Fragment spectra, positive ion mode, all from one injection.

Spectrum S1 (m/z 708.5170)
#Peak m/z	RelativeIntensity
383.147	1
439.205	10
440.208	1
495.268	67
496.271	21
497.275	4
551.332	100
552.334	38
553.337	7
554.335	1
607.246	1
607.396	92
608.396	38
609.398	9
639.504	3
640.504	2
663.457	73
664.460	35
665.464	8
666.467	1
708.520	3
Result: Neutral losses: C2H7N to 663.457. Formula candidates: C37H75NO9P+, score 0.24. RT 11.7 min.

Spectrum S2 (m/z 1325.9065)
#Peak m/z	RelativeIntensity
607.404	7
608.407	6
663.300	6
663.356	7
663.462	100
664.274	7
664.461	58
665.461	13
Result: Best ion formula, uncertain: C84H127O8P2+. Another ion of the same compound would help confirm this. Some main peaks are unassigned, so the spectrum may be mixed. RT 11.8 min.

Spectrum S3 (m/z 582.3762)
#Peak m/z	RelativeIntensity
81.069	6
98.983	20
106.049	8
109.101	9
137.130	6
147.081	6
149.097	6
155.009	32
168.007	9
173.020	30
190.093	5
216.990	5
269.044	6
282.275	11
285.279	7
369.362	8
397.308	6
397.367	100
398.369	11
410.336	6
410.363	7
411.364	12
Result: A weak lead: LPS 22:0, C28H56NO9P, [M+H]+. RT 13.2 min.

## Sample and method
Organism: Mus musculus
Acquired on: maXis
Study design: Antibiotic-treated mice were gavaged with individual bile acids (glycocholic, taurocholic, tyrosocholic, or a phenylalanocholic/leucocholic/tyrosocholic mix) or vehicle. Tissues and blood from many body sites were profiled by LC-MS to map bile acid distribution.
This injection: method: C18 reverse phase, ESI positive, maXis Impact HD; material: stomach; treatment: vehicle gavage; background: antibiotic treated (ampicillin, vancomycin, neomycin, metronidazole); extract: methanol-water (7:3); health: healthy
Data set: Antibiotic Mice All Tissue
Accession: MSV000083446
